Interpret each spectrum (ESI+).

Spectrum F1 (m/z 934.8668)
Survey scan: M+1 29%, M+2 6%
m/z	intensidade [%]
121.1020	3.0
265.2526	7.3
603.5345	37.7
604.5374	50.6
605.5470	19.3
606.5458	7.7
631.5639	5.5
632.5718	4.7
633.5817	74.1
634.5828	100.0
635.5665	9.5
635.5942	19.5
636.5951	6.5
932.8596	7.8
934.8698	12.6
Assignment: The ion is C59H114NO6+. Likely class: Glycerolipids. What was isolated is the M+2 isotope of that ion. Confidence 0.98. It comes off at 10.2 min. Energy setting: 20.

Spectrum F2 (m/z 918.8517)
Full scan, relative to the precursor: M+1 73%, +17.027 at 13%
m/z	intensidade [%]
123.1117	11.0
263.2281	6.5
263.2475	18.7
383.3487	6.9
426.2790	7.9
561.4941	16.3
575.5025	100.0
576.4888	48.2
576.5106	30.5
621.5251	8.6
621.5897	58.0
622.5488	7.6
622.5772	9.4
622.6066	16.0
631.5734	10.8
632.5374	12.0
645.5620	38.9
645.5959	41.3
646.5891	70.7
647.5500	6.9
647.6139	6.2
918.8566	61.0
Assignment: Formula: undetermined. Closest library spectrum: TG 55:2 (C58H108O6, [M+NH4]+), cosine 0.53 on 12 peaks; too weak to name it. It comes off at 10.1 min. Energy setting: 20.

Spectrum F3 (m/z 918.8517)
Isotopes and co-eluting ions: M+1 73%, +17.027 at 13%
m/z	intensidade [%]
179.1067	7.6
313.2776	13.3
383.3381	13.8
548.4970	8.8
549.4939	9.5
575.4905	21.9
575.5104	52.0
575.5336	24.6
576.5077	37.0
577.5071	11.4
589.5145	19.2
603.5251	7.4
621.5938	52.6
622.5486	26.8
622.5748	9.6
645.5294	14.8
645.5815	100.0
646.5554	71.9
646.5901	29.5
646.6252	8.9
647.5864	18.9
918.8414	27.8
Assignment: The ion is C58H112NO6+. Likely class: Glycerolipids. A better scan would help confirm this. Confidence 0.97. It comes off at 10.1 min. Energy setting: 20.
Peak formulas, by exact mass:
- 179.1067 = C11H15O2+
- 313.2776 = C22H35N+•
- 575.4905 = C36H65NO4+•
- 576.5077 = C37H68O4+•
- 577.5071 = C36H67NO4+•
- 622.5748 = C39H76NO4+
- 645.5815 = C42H77O4+
- 646.5554 = C41H74O5+•
- 646.5901 = C42H78O4+•
- 647.5864 = C41H77NO4+•
- 918.8414 = C58H112NO6+ (precursor)

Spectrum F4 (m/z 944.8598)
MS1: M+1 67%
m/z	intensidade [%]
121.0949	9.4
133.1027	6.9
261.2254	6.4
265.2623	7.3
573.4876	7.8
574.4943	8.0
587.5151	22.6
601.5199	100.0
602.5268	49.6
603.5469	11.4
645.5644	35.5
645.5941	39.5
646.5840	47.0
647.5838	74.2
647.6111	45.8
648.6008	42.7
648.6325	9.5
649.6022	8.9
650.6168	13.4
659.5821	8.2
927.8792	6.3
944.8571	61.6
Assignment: Formula: undetermined. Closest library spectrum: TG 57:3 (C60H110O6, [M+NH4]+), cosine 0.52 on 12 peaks; too weak to name it. It comes off at 10.2 min. Energy setting: 20.

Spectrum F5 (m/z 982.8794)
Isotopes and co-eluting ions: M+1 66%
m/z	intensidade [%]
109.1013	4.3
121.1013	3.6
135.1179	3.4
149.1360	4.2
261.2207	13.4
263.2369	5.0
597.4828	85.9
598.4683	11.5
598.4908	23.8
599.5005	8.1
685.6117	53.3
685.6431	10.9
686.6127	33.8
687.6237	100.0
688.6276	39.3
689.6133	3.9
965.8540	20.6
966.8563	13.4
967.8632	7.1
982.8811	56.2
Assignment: The ion is C63H116NO6+. It comes off at 10.1 min. Energy setting: 20.

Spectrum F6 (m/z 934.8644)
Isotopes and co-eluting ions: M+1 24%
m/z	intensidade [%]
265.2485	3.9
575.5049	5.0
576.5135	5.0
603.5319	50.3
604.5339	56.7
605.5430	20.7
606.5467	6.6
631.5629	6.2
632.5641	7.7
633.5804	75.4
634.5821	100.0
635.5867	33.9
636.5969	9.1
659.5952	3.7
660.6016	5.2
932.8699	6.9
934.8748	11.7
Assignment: The ion is C59H114NO6+. Likely class: Glycerolipids. What was isolated is the M+2 isotope of that ion. Confidence 0.93. It comes off at 10.2 min. Energy setting: 20.

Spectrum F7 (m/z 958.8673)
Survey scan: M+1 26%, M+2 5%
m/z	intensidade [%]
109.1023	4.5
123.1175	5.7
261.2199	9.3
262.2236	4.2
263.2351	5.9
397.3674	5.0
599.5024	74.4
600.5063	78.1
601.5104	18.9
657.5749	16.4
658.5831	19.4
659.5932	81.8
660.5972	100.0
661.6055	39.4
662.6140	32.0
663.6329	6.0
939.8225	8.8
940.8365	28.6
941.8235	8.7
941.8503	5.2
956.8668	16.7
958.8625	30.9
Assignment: The ion is C61H114NO6+. What was isolated is the M+2 isotope of that ion. It comes off at 10.1 min. Energy setting: 20.

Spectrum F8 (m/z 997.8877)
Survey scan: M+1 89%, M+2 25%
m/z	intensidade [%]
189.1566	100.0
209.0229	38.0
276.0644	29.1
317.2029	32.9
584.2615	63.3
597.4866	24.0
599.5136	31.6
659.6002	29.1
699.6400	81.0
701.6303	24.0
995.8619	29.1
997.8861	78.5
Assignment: The ion is C63H117N2O6+. Another ion of the same compound would help confirm this. Confidence 0.95. It comes off at 10.0 min. Energy setting: 20.
Peak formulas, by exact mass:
- 317.2029 = C22H25N2+
- 599.5136 = C38H67N2O3+
- 659.6002 = C43H79O4+
- 699.6400 = C45H83N2O3+
- 701.6303 = C45H83NO4+•
- 997.8861 = C63H117N2O6+ (precursor)

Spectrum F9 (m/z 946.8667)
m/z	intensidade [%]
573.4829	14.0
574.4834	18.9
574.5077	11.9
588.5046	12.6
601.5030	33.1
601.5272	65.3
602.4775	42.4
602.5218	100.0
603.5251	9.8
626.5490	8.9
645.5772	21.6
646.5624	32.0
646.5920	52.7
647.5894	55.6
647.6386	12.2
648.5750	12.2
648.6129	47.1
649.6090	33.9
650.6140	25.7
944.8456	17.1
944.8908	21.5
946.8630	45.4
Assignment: The ion is C60H114NO6+. What was isolated is the M+2 isotope of that ion. It comes off at 10.2 min. Energy setting: 20.

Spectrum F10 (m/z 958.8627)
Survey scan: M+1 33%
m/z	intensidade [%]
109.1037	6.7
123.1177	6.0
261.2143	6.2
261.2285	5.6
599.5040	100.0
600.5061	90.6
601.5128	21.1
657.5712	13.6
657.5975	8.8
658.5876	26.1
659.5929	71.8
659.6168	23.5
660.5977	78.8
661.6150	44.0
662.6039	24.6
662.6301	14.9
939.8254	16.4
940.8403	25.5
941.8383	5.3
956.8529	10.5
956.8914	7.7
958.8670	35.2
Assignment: The ion is C61H114NO6+. What was isolated is the M+2 isotope of that ion. It comes off at 10.1 min. Energy setting: 20.

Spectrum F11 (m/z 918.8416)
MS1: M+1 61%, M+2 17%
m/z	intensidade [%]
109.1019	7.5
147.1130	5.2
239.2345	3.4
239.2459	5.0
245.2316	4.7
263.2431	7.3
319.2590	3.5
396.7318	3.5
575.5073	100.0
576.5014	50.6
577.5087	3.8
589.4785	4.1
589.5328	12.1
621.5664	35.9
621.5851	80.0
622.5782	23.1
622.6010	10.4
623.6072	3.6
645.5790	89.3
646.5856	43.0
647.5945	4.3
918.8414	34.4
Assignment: The ion is C58H112NO6+. Likely class: Glycerolipids. Confidence 1.00. It comes off at 10.1 min. Energy setting: 20.
Peak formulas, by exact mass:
- 109.1019 = C8H13+
- 576.5014 = C36H66NO4+
- 621.5851 = C40H77O4+
- 622.5782 = C39H76NO4+
- 645.5790 = C42H77O4+
- 646.5856 = C42H78O4+•
- 647.5945 = C42H79O4+
- 918.8414 = C58H112NO6+ (precursor)

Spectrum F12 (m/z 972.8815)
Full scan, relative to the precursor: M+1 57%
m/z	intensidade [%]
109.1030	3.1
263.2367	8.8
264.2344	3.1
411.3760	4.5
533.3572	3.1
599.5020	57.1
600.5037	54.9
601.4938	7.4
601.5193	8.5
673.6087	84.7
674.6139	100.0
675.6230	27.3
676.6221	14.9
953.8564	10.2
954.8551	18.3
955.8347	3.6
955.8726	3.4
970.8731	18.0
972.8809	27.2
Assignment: Best ion formula, uncertain: C62H116NO6+. Likely class: Glycerolipids. What was isolated is the M+2 isotope of that ion. Confidence 0.90. It comes off at 10.2 min. Energy setting: 20.

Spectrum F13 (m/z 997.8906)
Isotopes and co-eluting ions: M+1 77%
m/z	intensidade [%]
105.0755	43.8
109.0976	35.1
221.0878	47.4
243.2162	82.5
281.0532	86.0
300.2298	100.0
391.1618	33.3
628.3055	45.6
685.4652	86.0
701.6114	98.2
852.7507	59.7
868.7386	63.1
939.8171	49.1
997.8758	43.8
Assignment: The ion is C63H117N2O6+. Another ion of the same compound would help confirm this. It comes off at 10.1 min. Energy setting: 20.

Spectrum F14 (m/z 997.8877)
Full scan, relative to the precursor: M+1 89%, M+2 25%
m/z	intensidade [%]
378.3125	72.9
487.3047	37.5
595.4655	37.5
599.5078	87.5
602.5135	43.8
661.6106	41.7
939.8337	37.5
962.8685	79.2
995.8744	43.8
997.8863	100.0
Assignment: The ion is C63H117N2O6+. Another ion of the same compound would help confirm this. Confidence 0.94. It comes off at 10.0 min. Energy setting: 20.
Peak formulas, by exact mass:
- 378.3125 = C24H42O3+•
- 487.3047 = C29H43O6+
- 595.4655 = C34H63N2O6+
- 602.5135 = C38H68NO4+
- 939.8337 = C61H111O6+ (C2H6N2 lost)
- 997.8863 = C63H117N2O6+ (precursor)

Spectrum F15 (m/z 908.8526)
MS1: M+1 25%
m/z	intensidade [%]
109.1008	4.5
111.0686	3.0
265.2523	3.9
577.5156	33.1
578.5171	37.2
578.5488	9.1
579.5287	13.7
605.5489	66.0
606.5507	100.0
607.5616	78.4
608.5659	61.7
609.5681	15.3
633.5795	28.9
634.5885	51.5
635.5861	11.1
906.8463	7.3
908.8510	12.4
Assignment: Best ion formula, uncertain: C57H112NO6+. What was isolated is the M+2 isotope of that ion. It comes off at 10.2 min. Energy setting: 20.

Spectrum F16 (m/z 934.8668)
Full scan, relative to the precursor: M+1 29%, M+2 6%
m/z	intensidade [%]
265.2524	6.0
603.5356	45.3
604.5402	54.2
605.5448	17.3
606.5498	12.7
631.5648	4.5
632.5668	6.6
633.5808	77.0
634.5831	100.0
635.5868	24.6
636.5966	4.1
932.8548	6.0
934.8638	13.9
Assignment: The ion is C59H114NO6+. Likely class: Glycerolipids. What was isolated is the M+2 isotope of that ion. Confidence 0.98. It comes off at 10.2 min. Energy setting: 20.

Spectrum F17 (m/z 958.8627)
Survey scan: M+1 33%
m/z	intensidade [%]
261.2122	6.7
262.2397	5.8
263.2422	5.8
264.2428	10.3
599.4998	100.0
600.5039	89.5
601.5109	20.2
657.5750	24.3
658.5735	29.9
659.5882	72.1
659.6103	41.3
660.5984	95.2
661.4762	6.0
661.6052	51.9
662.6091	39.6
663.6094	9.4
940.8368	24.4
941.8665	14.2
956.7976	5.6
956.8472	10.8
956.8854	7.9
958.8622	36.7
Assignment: The ion is C61H114NO6+. What was isolated is the M+2 isotope of that ion. It comes off at 10.1 min. Energy setting: 20.

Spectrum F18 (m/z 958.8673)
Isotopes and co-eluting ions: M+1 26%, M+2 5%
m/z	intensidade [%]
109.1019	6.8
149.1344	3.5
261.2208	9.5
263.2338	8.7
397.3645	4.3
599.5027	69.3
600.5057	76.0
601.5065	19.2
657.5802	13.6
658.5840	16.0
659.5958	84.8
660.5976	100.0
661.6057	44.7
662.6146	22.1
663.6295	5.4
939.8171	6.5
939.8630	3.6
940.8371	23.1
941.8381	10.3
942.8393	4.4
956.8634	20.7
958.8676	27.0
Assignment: The ion is C61H114NO6+. What was isolated is the M+2 isotope of that ion. It comes off at 10.0 min. Energy setting: 20.

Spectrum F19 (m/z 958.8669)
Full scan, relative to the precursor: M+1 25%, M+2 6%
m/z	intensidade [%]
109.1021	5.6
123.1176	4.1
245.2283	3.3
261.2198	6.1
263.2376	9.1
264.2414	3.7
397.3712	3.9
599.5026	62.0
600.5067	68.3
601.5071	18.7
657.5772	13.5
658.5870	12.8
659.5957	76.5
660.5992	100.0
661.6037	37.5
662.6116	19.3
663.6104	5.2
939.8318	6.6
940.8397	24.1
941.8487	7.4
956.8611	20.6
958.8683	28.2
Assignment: The ion is C61H114NO6+. Likely class: Glycerolipids. What was isolated is the M+2 isotope of that ion. Confidence 0.97. It comes off at 10.0 min. Energy setting: 20.

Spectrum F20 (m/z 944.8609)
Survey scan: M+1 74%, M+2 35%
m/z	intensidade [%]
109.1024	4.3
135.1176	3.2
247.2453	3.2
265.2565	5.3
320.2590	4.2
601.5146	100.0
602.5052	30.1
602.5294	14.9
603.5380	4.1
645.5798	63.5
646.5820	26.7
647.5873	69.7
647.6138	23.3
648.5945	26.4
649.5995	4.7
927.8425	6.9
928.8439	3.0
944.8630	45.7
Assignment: The ion is C60H114NO6+. It comes off at 10.1 min. Energy setting: 20.

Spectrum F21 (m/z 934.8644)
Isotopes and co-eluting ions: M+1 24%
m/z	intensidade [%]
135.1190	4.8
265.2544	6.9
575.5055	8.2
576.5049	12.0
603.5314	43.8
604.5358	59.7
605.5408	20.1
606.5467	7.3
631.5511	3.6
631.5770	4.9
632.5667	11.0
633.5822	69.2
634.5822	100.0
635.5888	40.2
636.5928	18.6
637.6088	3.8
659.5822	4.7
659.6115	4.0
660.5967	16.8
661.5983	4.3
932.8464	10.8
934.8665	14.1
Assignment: The ion is C59H114NO6+. Likely class: Glycerolipids. What was isolated is the M+2 isotope of that ion. Confidence 0.94. It comes off at 10.2 min. Energy setting: 20.

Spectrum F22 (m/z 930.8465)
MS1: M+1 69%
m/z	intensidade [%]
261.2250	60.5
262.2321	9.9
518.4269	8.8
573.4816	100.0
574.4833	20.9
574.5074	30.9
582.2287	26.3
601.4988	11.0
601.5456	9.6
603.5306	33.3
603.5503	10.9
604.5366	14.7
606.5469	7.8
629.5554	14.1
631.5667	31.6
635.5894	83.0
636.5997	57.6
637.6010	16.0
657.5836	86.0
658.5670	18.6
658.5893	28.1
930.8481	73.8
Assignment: The ion is C59H112NO6+. A better scan would help confirm this. It comes off at 10.0 min. Energy setting: 20.

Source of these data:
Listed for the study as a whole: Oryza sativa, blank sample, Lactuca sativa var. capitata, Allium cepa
MS platform: Waters Xevo G2 Q-Tof
Sample: cultivar: Tanbaguro; tissue: seed; organism: Glycine max
Dataset: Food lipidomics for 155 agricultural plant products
